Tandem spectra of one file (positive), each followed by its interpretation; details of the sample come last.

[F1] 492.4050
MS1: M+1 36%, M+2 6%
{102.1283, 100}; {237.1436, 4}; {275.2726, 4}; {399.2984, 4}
Ion formula probably C30H54NO4+. A better scan would help confirm this. (p = 0.71). Retention time: 231 s. Collision energy 30.
Peak formulas, by exact mass: 102.1283 C6H16N+

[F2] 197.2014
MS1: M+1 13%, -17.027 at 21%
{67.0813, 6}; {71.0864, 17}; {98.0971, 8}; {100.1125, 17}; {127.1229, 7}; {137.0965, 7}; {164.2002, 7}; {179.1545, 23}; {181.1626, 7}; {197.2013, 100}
Ion formula probably C12H25N2+. The call may need more than this one scan. Retention time: 231 s. Collision energy 30.

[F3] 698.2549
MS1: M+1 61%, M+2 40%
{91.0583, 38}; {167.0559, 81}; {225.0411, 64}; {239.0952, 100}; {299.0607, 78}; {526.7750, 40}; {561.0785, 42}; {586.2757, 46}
Reads as siloxane background ion. (p = 0.95). Retention time: 233 s. Collision energy 30.

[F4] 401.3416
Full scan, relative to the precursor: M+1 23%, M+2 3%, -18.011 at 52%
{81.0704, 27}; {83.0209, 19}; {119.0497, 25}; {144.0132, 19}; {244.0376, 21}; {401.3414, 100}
Ion formula probably C27H45O2+. Retention time: 231 s. Collision energy 30.

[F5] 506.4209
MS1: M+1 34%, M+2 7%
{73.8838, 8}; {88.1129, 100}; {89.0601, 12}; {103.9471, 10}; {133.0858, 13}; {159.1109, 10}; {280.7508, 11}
Low-mass fragments fit 89.0601 C4H9O2+, 88.1129 C5H14N+. No formula scored well. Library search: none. Retention time: 232 s. Collision energy 30.

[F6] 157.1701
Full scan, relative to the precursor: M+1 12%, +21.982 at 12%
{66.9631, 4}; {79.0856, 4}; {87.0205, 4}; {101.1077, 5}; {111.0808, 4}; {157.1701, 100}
Ion formula probably C9H21N2+. Retention time: 232 s. Collision energy 30.

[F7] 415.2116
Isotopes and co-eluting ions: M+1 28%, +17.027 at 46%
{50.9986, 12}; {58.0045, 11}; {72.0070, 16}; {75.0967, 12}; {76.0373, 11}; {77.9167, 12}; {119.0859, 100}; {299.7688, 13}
Ion formula probably C24H31O6+. (p = 0.62). Retention time: 232 s. Collision energy 30.
Peak formulas, by exact mass: 119.0859 C9H11+
Chance of each structure: Schizandrin, COc1cc2c(c(OC)c1OC)-c1c(cc(OC)c(OC)c1OC)CC(C)(O)C(C)C2 as [M+H-H2O]+, p=0.47 | Dimethyldibenzylidene sorbitol, Cc1ccc(C2OC3COC(c4ccc(C)c(C)c4)OC3C(C(O)CO)O2)cc1C as [M+H]+, p=0.03 | not listed, p=0.50

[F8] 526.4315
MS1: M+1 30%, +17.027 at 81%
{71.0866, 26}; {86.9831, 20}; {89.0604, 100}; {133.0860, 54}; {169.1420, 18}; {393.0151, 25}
Ion formula probably C27H60NO8+. (p = 0.59). Retention time: 231 s. Collision energy 30.
Peak formulas, by exact mass: 71.0866 C5H11+
Chance of each structure for C27H56O8 [M+NH4]+: CCCCCCCCCCCCCOCCOCCOCCOCCOCCOCCOCCO, p=0.11 | CCCCCCCCOCCOCCOCCOCCOCCOCCOCCOCCCCC, p=0.04 | CCCCCCCCOCCOCCOCCOCCOCCOCCOCCOCC(C)CC, p=0.04 | not listed, p=0.81

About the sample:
Source: Homo sapiens
Mass spectrometer: Thermo Q Exactive Orbitrap
Study design: Untargeted lipidomics of whole blood from patients with maple syrup urine disease (MSUD), MSUD patients after liver transplantation, and healthy controls. The study asks how blood lipid profiles differ between these groups.
Run details: material: whole blood; extract: methanol; method: reversed-phase C18, positive mode; clinical group: healthy control; disease state: Healthy control
Dataset: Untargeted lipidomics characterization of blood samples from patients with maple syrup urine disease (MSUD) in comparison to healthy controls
